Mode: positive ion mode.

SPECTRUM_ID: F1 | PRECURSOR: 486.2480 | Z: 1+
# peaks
(455.2267, 100)
(159.1169, 99) <C12H15+>
(160.1204, 70)
(172.0882, 70) <C12H12O+•>
(187.1116, 67) <C13H15O+>
(107.0860, 62) <C8H11+>
(188.1156, 55)
(173.0915, 50)
(437.2134, 40)
(131.0858, 38) <C10H11+>
(105.0701, 35) <C8H9+>
(93.0706, 29) <C7H9+>
(347.1330, 27)
(79.0550, 26) <C6H7+>
(86.0971, 26) <C5H12N+>
(91.0548, 21) <C7H7+>
(169.1017, 20) <C13H13+>
(159.0806, 20) <C11H11O+>
ID: Tentative composition C27H36NO7+. (p = 0.56). Elutes at 552 s.

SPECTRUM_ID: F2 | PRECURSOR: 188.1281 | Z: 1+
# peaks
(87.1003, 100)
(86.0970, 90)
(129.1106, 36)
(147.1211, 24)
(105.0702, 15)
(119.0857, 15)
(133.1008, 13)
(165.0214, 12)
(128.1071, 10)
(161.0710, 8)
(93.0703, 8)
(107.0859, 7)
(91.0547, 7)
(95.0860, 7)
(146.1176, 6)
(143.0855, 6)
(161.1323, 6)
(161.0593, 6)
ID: C9H18NO3+; most likely C9H17NO3 as [M+H]+. No structure assigned. Much of the strong signal is not assigned to this ion. Elutes at 552 s.

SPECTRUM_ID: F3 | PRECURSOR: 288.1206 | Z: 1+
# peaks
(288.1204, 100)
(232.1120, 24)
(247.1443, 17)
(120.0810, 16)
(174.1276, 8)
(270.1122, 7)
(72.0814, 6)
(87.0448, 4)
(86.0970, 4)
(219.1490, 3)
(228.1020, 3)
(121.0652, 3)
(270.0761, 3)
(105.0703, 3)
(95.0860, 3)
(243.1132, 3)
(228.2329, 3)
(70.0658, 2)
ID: Ion formula C14H19NNaO4+; adduct and structure open. This ion alone may not settle the call. Elutes at 553 s.

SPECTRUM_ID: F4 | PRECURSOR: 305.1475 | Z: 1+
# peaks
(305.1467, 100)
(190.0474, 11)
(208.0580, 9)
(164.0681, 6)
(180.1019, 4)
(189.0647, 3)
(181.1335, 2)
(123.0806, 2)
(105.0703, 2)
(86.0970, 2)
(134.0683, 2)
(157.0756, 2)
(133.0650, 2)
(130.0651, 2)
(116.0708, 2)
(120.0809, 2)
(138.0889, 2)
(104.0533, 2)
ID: By mass alone: 123.0806 C8H11O+, 120.0809 C8H10N+, 116.0708 C5H10NO2+, 105.0703 C8H9+, 86.0970 C5H12N+. Possible markers: 86.0970 (leucine or isoleucine immonium). Elutes at 556 s.

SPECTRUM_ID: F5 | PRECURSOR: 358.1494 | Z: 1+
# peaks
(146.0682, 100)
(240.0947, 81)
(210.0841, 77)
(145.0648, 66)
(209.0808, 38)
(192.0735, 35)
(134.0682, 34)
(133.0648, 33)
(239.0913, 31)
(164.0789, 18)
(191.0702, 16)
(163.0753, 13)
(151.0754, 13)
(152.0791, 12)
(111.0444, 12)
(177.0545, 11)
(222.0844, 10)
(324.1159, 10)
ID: By mass alone: 111.0444 C6H7O2+. Elutes at 556 s.

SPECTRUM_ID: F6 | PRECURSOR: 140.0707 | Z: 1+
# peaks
(94.0656, 100) <C6H8N+ loss of CH2O2>
(140.0695, 28) <precursor>
(116.9722, 21)
(95.0860, 15)
(74.0971, 10)
(123.0806, 6)
(112.0761, 4) <C6H10NO+ loss of CO>
(84.0449, 4)
(98.0605, 3)
(81.0705, 3)
(98.0968, 3)
(97.1015, 2)
(72.0815, 2)
(122.0603, 2)
(96.0448, 2)
ID: C7H10NO2+; most likely C7H9NO2 as [M+H]+. No structure assigned. (p = 0.87). Elutes at 557 s.

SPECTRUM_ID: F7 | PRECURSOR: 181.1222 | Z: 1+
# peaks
(121.1012, 100) <C9H13+ loss of C2H4O2>
(107.0858, 49) <C8H11+ loss of C3H6O2>
(135.1167, 42) <C10H15+ loss of CH2O2>
(93.0703, 18) <C7H9+ loss of C4H8O2>
(139.0863, 9)
(105.0702, 8) <C8H9+ loss of C3H8O2>
(163.1120, 7) <C11H15O+ loss of H2O>
(119.0856, 5) <C9H11+ loss of C2H6O2>
(79.0548, 5) <C6H7+>
(91.0546, 4) <C7H7+ loss of C4H10O2>
(138.0786, 4)
(123.0805, 4)
(181.1217, 3) <precursor>
(136.1201, 3)
(139.1113, 3)
(108.0890, 2)
(125.0711, 2)
(163.1235, 2)
ID: [M+H]+ of C11H16O2; probably Dihydroactinidiolide, CC1(C)CCCC2(C)OC(=O)C=C12 or a near isomer. Likely class: Benzofurans. (p = 0.74). Elutes at 557 s.
Ranked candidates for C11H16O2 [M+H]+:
  Dihydroactinidiolide, CC1(C)CCCC2(C)OC(=O)C=C12 0.47
  none of these 0.53

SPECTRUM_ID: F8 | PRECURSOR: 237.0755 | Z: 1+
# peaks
(219.0649, 100) <C12H11O4+ loss of H2O>
(177.0181, 73) <C9H5O4+ loss of C3H8O>
(163.0388, 58) <C9H7O3+ loss of C3H6O2>
(191.0337, 50) <C10H7O4+ loss of C2H6O>
(163.0751, 31) <C10H11O2+ loss of C2H2O3>
(121.0285, 19) <C7H5O2+>
(191.0698, 14) <C11H11O3+ loss of CH2O2>
(237.0751, 9) <precursor>
(201.0544, 6) <C12H9O3+ loss of 2 H2O>
(177.1270, 6)
(193.0493, 5) <C10H9O4+ loss of C2H4O>
(135.0804, 5) <C9H11O+>
(173.0595, 5) <C11H9O2+ loss of CH2O2 + H2O>
(135.0440, 4) <C8H7O2+>
(121.1013, 4) <C9H13+>
(107.0858, 4) <C8H11+>
(167.0337, 4)
(93.0703, 3)
ID: Tentatively Orthosporin, CC(O)Cc1cc2cc(O)cc(O)c2c(=O)o1 (C12H12O5, [M+H]+). Likely class: Isocoumarins and derivatives. (p = 0.66). Elutes at 558 s.
Ranked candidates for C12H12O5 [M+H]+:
  Orthosporin, CC(O)Cc1cc2cc(O)cc(O)c2c(=O)o1 0.66
  none of these 0.34

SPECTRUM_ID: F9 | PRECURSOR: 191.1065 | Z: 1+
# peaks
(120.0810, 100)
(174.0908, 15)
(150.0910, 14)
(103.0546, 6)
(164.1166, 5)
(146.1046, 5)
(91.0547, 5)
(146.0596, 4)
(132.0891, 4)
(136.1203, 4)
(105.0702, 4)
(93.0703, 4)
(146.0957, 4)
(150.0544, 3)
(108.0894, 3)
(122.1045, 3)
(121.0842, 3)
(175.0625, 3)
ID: By mass alone: 120.0810 C8H10N+, 103.0546 C8H7+. Possible markers: 120.0810 (phenylalanine immonium). Elutes at 558 s.

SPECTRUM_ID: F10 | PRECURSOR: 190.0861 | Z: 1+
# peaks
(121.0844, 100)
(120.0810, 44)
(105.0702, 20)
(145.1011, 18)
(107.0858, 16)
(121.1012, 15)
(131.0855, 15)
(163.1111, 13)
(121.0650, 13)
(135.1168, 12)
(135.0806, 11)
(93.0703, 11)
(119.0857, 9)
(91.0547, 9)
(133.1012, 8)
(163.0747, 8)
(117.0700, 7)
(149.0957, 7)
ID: Tentative composition C11H12NO2+. Much of the strong signal is not assigned to this ion. Elutes at 560 s.

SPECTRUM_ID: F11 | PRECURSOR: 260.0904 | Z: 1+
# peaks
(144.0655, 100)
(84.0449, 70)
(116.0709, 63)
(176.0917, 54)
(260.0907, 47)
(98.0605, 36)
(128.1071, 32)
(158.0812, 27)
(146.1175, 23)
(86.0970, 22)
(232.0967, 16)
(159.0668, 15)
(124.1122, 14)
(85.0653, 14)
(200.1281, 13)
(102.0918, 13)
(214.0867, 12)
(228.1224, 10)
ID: Precursor loses CO to 232.0967. By mass alone: 159.0668 C8H7N4+, 158.0812 C7H12NO3+, 146.1175 C7H16NO2+, 144.0655 C6H10NO3+, 124.1122 C8H14N+, 116.0709 C5H10NO2+, 102.0918 C5H12NO+, 98.0605 C5H8NO+, 86.0970 C5H12N+, 85.0653 C5H9O+, 84.0449 C4H6NO+. Possible markers: 86.0970 (leucine or isoleucine immonium), 84.0449 (glutamate or glutamine fragment). Elutes at 560 s.

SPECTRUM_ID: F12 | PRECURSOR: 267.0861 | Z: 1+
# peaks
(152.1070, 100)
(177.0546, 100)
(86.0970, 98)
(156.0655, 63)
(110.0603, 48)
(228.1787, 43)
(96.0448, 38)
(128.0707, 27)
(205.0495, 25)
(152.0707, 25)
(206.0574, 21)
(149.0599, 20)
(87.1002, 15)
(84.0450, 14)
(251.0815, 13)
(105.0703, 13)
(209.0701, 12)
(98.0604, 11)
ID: By mass alone: 156.0655 C7H10NO3+, 128.0707 C6H10NO2+, 110.0603 C6H8NO+, 105.0703 C8H9+, 98.0604 C5H8NO+, 96.0448 C5H6NO+, 86.0970 C5H12N+, 84.0450 C4H6NO+. Possible markers: 86.0970 (leucine or isoleucine immonium). Elutes at 561 s.

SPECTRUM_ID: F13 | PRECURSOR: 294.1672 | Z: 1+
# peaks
(152.1070, 100) <C9H14NO+>
(182.0794, 93) <C7H13NNaO3+>
(81.0705, 92) <C6H9+>
(277.0977, 91)
(105.0703, 82) <C8H9+>
(95.0860, 79) <C7H11+>
(185.0922, 77)
(249.1018, 64)
(277.2157, 59)
(93.0704, 59) <C7H9+>
(250.1803, 58)
(154.0865, 55) <C8H12NO2+>
(109.1017, 52) <C8H13+>
(120.0811, 47) <C8H10N+>
(112.0760, 46) <C6H10NO+>
(106.0735, 46)
(123.1173, 43) <C9H15+>
(168.0656, 42) <C8H10NO3+>
ID: Tentative composition C14H25NNaO4+. This ion alone may not settle the call. (p = 0.87). Elutes at 562 s.

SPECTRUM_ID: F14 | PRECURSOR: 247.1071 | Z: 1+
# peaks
(207.0651, 100)
(177.0885, 95)
(132.0445, 51) <C8H6NO+>
(232.0840, 37) <C12H12N2O3+•>
(99.0808, 36) <C6H11O+>
(133.1012, 33) <C10H13+>
(148.0756, 32) <C9H10NO+ loss of C4H5NO2>
(71.0862, 29) <C5H11+>
(105.0702, 28) <C8H9+>
(119.0857, 27) <C9H11+>
(91.0547, 27) <C7H7+>
(135.0805, 25) <C9H11O+>
(189.0670, 23) <C10H9N2O2+ loss of C3H6O>
(149.0941, 22)
(93.0703, 21) <C7H9+>
(147.1168, 20) <C11H15+ loss of C2N2O3>
(175.0867, 20) <C10H11N2O+ loss of C3H4O2>
(79.0548, 20) <C6H7+>
ID: C13H15N2O3+; most likely C13H14N2O3 as [M+H]+. No structure assigned. This scan alone may not settle the call. (p = 0.75). Elutes at 563 s.

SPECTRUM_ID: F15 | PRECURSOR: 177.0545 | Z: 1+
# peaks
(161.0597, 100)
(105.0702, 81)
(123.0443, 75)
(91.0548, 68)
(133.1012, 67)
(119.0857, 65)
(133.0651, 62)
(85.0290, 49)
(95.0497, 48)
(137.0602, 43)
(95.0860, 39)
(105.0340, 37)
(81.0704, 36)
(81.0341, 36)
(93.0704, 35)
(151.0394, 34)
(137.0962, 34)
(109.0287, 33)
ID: Precursor loses CO2 to 133.0651, C3H2O3 to 91.0548. Candidate ion formulas, none certain: C10H9O3+ (76% of fragment height). If C10H9O3+: peaks explained: 151.0394 C8H7O3+, 133.0651 C9H9O+, 123.0443 C7H7O2+, 109.0287 C6H5O2+, 105.0702 C8H9+, 105.0340 C7H5O+, 95.0497 C6H7O+, 93.0704 C7H9+, 91.0548 C7H7+, 85.0290 C4H5O2+, 81.0341 C5H5O+. Elutes at 563 s.

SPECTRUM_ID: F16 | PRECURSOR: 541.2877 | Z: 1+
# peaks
(480.2720, 100) <C27H39NNaO5+ loss of CH3NO2>
(541.2889, 71) <precursor>
(107.0835, 24)
(497.2989, 10) <C27H42N2NaO5+ loss of CO2>
(93.0681, 9)
(189.1275, 8) <C13H17O+>
(161.1297, 7)
(119.0832, 6)
(188.1068, 6) <C12H14NO+>
(450.2616, 6) <C26H37NNaO4+ loss of C2H5NO3>
(448.2459, 5) <C26H35NNaO4+ loss of C2H7NO3>
(105.0679, 4)
(133.0986, 4)
(93.0747, 3)
(161.0934, 2)
(131.0829, 2)
(91.0525, 2)
ID: [M+Na]+ of C28H42N2O7; a weak lead is COC1CCC=C(C)C(=O)Nc2ccc(O)c(c2)CC(C)CC(OC)C(O)C(C)C=C(C)C1OC(N)=O or something close to it. (p = 0.51). Elutes at 564 s.

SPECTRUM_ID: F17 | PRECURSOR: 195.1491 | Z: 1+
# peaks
(72.0815, 100) <C4H10N+>
(70.0658, 67) <C4H8N+>
(95.0860, 53) <C7H11+>
(81.0705, 48) <C6H9+>
(169.1339, 47) <C9H17N2O+ loss of C2H2>
(133.1013, 44) <C10H13+ loss of CH6N2O>
(98.0605, 42) <C5H8NO+ loss of C6H11N>
(109.1016, 40) <C8H13+ loss of C3H6N2O>
(111.0445, 38)
(137.0963, 33) <C9H13O+ loss of C2H6N2>
(91.0547, 29) <C7H7+>
(105.0703, 27) <C8H9+ loss of C3H10N2O>
(123.0807, 27) <C8H11O+ loss of C3H8N2>
(169.0860, 26)
(161.0791, 26)
(125.0599, 26)
(97.0653, 24) <C6H9O+ loss of C5H10N2>
(107.0860, 24) <C8H11+ loss of C3H8N2O>
ID: Tentative composition C11H19N2O+. Possibly formed in the source. (p = 0.66). Elutes at 565 s.

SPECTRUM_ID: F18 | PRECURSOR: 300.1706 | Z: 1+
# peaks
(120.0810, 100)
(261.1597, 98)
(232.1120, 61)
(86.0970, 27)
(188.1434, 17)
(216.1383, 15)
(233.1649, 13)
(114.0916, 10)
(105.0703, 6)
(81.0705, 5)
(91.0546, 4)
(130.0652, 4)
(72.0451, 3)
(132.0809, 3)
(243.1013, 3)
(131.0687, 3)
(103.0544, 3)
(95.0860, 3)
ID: Candidate ion formulas, none certain: C17H22N3O2+ (95% of fragment height). Top candidate: [M+H]+ of C17H21N3O2. If C17H22N3O2+: peaks explained: 261.1597 C15H21N2O2+, 233.1649 C14H21N2O+, 216.1383 C14H18NO+, 188.1434 C13H18N+, 120.0810 C8H10N+, 114.0916 C6H12NO+, 105.0703 C8H9+, 86.0970 C5H12N+, 81.0705 C6H9+. Elutes at 565 s.

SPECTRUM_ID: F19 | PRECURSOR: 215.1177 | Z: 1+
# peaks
(199.1481, 100)
(105.0702, 88) <C8H9+>
(157.1011, 87) <C12H13+ loss of CH2N2O>
(119.0858, 84) <C9H11+ loss of C4H4N2O>
(157.0418, 70)
(159.1169, 69) <C12H15+ loss of CN2O>
(133.1013, 69) <C10H13+ loss of C3H2N2O>
(107.0859, 65) <C8H11+>
(143.0855, 64) <C11H11+ loss of C2H4N2O>
(95.0860, 64) <C7H11+>
(161.0959, 54) <C11H13O+ loss of C2H2N2>
(81.0704, 50) <C6H9+>
(171.1165, 48)
(91.0546, 43) <C7H7+>
(131.0856, 42) <C10H11+ loss of C3H4N2O>
(189.1637, 41)
(93.0703, 39) <C7H9+>
(145.1012, 38) <C11H13+ loss of C2H2N2O>
ID: C13H15N2O+; most likely C13H14N2O as [M+H]+. No structure assigned. This scan alone may not settle the call. (p = 0.83). Elutes at 566 s.
Ranked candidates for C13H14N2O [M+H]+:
  N-[(4-methoxyphenyl)methyl]pyridin-2-amine, COc1ccc(CNc2ccccn2)cc1 0.12
  none of these 0.88

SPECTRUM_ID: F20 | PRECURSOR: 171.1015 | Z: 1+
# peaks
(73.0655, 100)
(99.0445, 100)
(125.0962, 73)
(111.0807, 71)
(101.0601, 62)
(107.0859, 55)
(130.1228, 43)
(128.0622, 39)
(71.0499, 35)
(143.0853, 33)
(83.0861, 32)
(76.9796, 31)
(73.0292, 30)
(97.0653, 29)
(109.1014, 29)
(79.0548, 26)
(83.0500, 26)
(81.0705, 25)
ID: Precursor loses CH2O2 to 125.0962, C2H4O2 to 111.0807, CH2O2 + H2O to 107.0859. By mass alone: 125.0962 C8H13O+, 111.0807 C7H11O+, 109.1014 C8H13+, 107.0859 C8H11+, 101.0601 C5H9O2+, 99.0445 C5H7O2+, 97.0653 C6H9O+, 83.0861 C6H11+, 81.0705 C6H9+, 79.0548 C6H7+. Elutes at 567 s.

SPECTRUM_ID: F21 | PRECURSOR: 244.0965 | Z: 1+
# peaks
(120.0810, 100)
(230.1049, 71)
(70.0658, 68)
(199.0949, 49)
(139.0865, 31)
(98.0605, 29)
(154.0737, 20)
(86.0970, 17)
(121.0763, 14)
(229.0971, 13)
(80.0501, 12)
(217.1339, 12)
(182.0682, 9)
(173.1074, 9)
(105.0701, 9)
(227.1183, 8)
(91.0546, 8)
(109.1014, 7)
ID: Tentative composition C14H14NO3+. This ion alone may not settle the call. Elutes at 567 s.

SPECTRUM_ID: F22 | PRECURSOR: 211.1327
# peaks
(147.1167, 100) <C11H15+ loss of CH2O2 + H2O>
(123.1170, 74) <C9H15+ loss of C3H4O3>
(165.1273, 72) <C11H17O+ loss of CH2O2>
(81.0704, 67) <C6H9+>
(107.0859, 61) <C8H11+>
(121.1013, 54) <C9H13+ loss of C3H6O3>
(95.0860, 53) <C7H11+>
(99.0445, 51) <C5H7O2+>
(105.0702, 50) <C8H9+>
(119.0857, 45) <C9H11+ loss of C3H8O3>
(133.1012, 37) <C10H13+ loss of C2H6O3>
(93.0703, 30) <C7H9+>
(123.0806, 28) <C8H11O+ loss of C4H8O2>
(109.1015, 27) <C8H13+>
(97.0652, 25) <C6H9O+>
(193.1225, 25) <C12H17O2+ loss of H2O>
(194.1258, 24)
(149.0960, 23) <C10H13O+ loss of C2H6O2>
ID: Ion formula C12H19O3+; adduct and structure open. (p = 1.00). Elutes at 568 s.

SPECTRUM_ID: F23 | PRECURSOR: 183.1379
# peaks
(81.0705, 100) <C6H9+>
(123.1170, 81) <C9H15+ loss of C2H4O2>
(124.1203, 61)
(95.0860, 46) <C7H11+ loss of C4H8O2>
(115.0950, 36)
(99.0445, 36) <C5H7O2+ loss of C6H12>
(148.1201, 35)
(166.1307, 33)
(85.0653, 32) <C5H9O+ loss of C6H10O>
(114.0916, 31)
(121.1013, 27) <C9H13+ loss of C2H6O2>
(82.0738, 25)
(70.0739, 24)
(107.0858, 23) <C8H11+ loss of C3H8O2>
(108.0891, 20)
(147.1168, 19) <C11H15+ loss of 2 H2O>
(109.0651, 18) <C7H9O+ loss of C4H10O>
(96.0893, 18)
ID: C11H19O2+; most likely C11H18O2 as [M+H]+. No structure assigned. (p = 0.77). Elutes at 568 s.

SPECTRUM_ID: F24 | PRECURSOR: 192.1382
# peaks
(109.1015, 100) <C8H13+ loss of C4H5NO>
(146.0600, 44)
(107.0859, 28) <C8H11+ loss of C4H7NO>
(164.1433, 26) <C11H18N+ loss of CO>
(174.0376, 16)
(147.1167, 16) <C11H15+ loss of CH3NO>
(128.0307, 14)
(105.0702, 12) <C8H9+ loss of C4H9NO>
(119.0857, 11) <C9H11+ loss of C3H7NO>
(132.0445, 10)
(192.1377, 10) <precursor>
(107.0257, 7)
(98.0205, 6)
(130.0652, 6) <C9H8N+ loss of C3H10O>
(174.0552, 6)
(91.0547, 6) <C7H7+>
(150.0548, 5)
(81.0704, 5) <C6H9+>
ID: C12H18NO+; most likely C12H17NO as [M+H]+. No structure assigned. (p = 0.76). Elutes at 570 s.

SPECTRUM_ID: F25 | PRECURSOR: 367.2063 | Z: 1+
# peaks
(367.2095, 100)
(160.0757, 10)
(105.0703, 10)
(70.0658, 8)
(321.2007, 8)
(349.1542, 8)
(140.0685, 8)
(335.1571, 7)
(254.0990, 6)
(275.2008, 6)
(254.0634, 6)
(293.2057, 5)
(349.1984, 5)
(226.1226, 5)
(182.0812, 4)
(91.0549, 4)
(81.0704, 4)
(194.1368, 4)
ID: Precursor loses CH2O2 to 321.2007, C2H2O3 to 293.2057. By mass alone: 105.0703 C8H9+, 91.0549 C7H7+, 81.0704 C6H9+. Possible markers: 91.0549 (benzyl or tropylium). Elutes at 571 s.

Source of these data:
Acquired on: Q Exactive
Study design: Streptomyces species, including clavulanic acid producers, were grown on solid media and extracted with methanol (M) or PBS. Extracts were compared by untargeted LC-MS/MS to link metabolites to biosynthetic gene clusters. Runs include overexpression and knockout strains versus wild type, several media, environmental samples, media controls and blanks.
Medium: YMS
Extract: methanol
Run type: medium control
Study: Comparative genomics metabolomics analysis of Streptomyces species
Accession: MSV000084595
